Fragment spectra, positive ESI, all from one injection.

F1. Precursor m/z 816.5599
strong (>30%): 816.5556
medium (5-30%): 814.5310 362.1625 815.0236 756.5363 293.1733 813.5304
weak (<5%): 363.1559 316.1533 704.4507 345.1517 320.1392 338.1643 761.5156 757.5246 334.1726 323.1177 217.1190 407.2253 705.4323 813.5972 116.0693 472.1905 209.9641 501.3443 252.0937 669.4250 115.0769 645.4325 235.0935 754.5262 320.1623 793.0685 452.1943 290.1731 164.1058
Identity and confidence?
Precursor loses C2H4O2 to 756.5363. Small ions: 116.0693 C5H10NO2+. Retention time: 552 s.

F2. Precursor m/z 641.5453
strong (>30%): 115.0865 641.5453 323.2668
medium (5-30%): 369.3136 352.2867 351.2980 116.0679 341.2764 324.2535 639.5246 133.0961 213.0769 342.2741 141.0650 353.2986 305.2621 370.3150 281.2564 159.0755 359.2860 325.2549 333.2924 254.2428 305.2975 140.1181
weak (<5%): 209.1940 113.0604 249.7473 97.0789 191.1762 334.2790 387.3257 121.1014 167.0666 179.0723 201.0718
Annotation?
Small ions: 133.0961 C5H13N2O2+, 115.0865 C5H11N2O+. Retention time: 564 s.

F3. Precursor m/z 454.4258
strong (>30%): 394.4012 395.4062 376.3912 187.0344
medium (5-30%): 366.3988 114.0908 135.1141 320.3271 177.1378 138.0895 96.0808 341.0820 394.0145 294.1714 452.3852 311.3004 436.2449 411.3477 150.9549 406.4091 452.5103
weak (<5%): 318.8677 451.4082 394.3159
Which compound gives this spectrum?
Ion formula probably C28H56NO3+. Retention time: 554 s.
Assigned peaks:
  96.0808 = C6H10N+
  114.0908 = C6H12NO+
  376.3912 = C26H50N+ (C2H6O3 lost)
  394.4012 = C26H52NO+ (C2H4O2 lost)

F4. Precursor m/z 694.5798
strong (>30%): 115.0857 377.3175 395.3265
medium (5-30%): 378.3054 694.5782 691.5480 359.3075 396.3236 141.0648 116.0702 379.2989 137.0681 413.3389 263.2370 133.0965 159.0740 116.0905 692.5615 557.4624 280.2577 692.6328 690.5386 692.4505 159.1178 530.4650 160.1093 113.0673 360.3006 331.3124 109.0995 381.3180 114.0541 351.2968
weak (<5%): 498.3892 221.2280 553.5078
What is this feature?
Small ions: 116.0702 C5H10NO2+, 115.0857 C5H11N2O+. Retention time: 570 s.

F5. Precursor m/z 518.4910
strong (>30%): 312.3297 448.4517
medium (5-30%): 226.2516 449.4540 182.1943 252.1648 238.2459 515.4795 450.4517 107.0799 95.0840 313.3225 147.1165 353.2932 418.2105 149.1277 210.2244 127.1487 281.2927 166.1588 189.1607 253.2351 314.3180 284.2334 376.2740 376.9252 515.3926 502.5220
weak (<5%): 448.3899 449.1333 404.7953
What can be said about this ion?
Small ions: 166.1588 C11H20N+, 147.1165 C11H15+, 127.1487 C9H19+, 107.0799 C3H11N2O2+. Retention time: 588 s.

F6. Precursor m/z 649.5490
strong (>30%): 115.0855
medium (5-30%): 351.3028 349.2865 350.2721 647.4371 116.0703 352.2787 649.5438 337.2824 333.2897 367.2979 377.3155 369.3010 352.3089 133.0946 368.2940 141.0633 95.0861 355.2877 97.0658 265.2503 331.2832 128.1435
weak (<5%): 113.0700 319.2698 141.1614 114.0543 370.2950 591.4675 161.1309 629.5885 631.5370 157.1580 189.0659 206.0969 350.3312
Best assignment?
Ion formula probably C39H73N2O5+. Retention time: 584 s.
Assigned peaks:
  95.0861 = C7H11+
  97.0658 = C6H9O+
  113.0700 = C5H9N2O+
  114.0543 = C5H8NO2+
  115.0855 = C5H11N2O+
  116.0703 = C5H10NO2+
  128.1435 = C8H18N+
  157.1580 = C10H21O+
  161.1309 = C12H17+
  189.0659 = C10H9N2O2+
  265.2503 = C18H33O+
  331.2832 = C19H39O4+
  333.2897 = C21H37N2O+
  337.2824 = C20H37N2O2+
  369.3010 = C22H41O4+
  370.2950 = C21H40NO4+
  377.3155 = C23H41N2O2+
  591.4675 = C35H63N2O5+ (C4H10 lost)
  631.5370 = C39H71N2O4+ (H2O lost)
  649.5438 = precursor

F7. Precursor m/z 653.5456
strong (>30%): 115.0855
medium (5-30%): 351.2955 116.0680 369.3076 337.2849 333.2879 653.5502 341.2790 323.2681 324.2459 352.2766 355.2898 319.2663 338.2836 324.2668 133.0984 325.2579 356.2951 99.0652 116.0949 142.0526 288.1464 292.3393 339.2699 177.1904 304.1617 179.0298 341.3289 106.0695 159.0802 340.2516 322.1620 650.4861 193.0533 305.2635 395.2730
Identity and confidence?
Small ions: 115.0855 C5H11N2O+, 99.0652 C3H7N4+. Retention time: 556 s.

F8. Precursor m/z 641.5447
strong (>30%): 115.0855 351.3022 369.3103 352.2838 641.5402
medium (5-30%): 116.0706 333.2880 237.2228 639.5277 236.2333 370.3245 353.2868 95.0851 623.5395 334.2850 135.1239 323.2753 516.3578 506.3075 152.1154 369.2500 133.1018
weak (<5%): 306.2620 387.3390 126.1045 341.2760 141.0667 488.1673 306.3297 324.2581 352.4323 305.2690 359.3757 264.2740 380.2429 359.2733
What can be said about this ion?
Ion C37H73N2O6+, likely [M+H]+ of C37H72N2O6; structure open. Class: Carboxylic acids and derivatives. Retention time: 601 s.
Chance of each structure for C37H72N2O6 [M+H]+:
  CCCCCCCCCCCCCC(O)CC(=O)OC(CCCCCCCCCCCCC)CC(=O)NC(CCCN)C(=O)O (in silico) 0.12
  CC(C)CCCCCCCCCCC(O)CC(=O)OC(CCCCCCCCCCC(C)C)CC(=O)NC(CCCN)C(=O)O (in silico) 0.05
  something else 0.83
Assigned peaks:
  95.0851 = C7H11+
  115.0855 = C5H11N2O+
  116.0706 = C5H10NO2+
  133.1018 = C10H13+
  141.0667 = C6H9N2O2+
  305.2690 = C17H37O4+
  306.2620 = C16H36NO4+
  323.2753 = C24H35+
  333.2880 = C21H37N2O+
  352.2838 = C21H38NO3+
  369.3103 = C21H41N2O3+
  623.5395 = C37H71N2O5+ (H2O lost)
  641.5402 = precursor

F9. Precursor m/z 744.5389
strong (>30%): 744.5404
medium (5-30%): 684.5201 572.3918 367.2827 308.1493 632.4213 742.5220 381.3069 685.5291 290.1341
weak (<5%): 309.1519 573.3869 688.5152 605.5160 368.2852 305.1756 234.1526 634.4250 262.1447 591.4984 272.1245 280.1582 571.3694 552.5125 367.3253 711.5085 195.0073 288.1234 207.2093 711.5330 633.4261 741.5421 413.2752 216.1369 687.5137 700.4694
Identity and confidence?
Precursor loses C2H4O2 to 684.5201. Retention time: 565 s.

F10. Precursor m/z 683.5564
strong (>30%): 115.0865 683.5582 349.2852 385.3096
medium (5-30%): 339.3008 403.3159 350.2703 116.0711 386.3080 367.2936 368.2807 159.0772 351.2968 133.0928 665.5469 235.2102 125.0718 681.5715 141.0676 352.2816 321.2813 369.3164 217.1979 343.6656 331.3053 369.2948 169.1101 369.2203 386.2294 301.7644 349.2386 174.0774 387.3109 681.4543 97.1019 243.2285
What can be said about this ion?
Precursor loses H2O to 665.5469. Small ions: 125.0718 C6H9N2O+, 116.0711 C5H10NO2+, 115.0865 C5H11N2O+, 97.1019 C7H13+. Retention time: 586 s.

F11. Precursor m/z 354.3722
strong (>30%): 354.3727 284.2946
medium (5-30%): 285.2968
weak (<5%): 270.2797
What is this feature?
[M+H]+ of C23H47NO; probably amylamine-C18:0, CCCCCCCCCCCCCCCCCC(=O)NCCCCC or a near isomer. Retention time: 524 s.
Chance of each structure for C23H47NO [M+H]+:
  CCCCCCCCCCCCCCCCCC(=O)NCC(C)CC (in silico) 0.12
  amylamine-C18:0, CCCCCCCCCCCCCCCCCC(=O)NCCCCC 0.07
  N-(3-methylbutyl)octadecanamide, CCCCCCCCCCCCCCCCCC(=O)NCCC(C)C 0.03
  something else 0.78
Assigned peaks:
  270.2797 = C17H36NO+ (C6H12 lost)
  284.2946 = C18H38NO+ (C5H10 lost)
  354.3727 = precursor

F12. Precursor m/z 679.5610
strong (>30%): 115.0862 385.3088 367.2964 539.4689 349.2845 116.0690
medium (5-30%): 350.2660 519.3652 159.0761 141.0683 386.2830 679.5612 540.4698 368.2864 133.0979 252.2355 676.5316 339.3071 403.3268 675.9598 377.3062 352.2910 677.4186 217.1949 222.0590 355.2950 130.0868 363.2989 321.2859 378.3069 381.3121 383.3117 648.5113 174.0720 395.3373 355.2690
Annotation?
Small ions: 130.0868 C6H12NO2+, 116.0690 C5H10NO2+, 115.0862 C5H11N2O+. Retention time: 537 s.

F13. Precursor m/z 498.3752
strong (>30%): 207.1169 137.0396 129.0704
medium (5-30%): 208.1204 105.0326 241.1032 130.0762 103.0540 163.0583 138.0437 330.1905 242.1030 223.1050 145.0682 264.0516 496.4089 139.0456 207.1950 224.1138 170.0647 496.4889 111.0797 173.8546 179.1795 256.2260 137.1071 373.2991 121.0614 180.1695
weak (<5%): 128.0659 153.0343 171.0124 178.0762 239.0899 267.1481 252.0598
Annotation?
Small ions: 137.1071 C8H13N2+, 129.0704 C10H9+, 103.0540 C8H7+. Retention time: 560 s.

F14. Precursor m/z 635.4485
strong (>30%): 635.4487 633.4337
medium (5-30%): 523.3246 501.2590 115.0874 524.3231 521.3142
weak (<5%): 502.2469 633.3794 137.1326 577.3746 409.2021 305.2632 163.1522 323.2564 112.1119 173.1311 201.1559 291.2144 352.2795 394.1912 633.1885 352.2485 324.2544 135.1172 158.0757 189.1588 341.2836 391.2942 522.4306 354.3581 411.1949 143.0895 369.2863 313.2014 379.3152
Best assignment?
Small ions: 137.1326 C10H17+, 135.1172 C10H15+, 115.0874 C5H11N2O+, 112.1119 C7H14N+. Retention time: 553 s.

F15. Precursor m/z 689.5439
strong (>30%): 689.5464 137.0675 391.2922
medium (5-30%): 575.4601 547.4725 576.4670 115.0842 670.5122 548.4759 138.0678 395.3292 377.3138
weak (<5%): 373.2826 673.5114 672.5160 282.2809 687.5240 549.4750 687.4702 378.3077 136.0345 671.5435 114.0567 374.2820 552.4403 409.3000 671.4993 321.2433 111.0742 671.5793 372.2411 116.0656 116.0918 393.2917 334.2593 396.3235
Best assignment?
Ion formula probably C39H74N2NaO6+. Another ion of the same compound would help confirm this. Retention time: 567 s.
Assigned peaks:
  137.0675 = C5H10N2NaO+
  282.2809 = C18H36NO+
  409.3000 = C21H42N2NaO4+
  552.4403 = C36H58NO3+
  575.4601 = C34H64NaO5+
  672.5160 = C39H71NNaO6+ (NH3 lost)
  673.5114 = C38H70N2NaO6+ (CH4 lost)
  689.5464 = precursor

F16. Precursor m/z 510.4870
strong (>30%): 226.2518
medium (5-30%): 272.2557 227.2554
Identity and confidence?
[M+H]+ of C32H63NO3; probably 2-(hexadecanoylamino)hexadecanoic acid, CCCCCCCCCCCCCCCC(=O)NC(CCCCCCCCCCCCCC)C(=O)O or a near isomer. Class: Carboxylic acids and derivatives. Retention time: 598 s.
Chance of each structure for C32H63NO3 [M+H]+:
  2-(hexadecanoylamino)hexadecanoic acid, CCCCCCCCCCCCCCCC(=O)NC(CCCCCCCCCCCCCC)C(=O)O 0.79
  something else 0.21
Assigned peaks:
  226.2518 = C15H32N+
  272.2557 = C16H34NO2+

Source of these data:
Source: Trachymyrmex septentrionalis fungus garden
MS platform: maXis
Run details: extract: DCM:MeOH 2:1; method: C18 UHPLC, maXis Q-TOF ESI; material: fungus garden
Data set: 20180213 NSF FGA metadata MassIVE
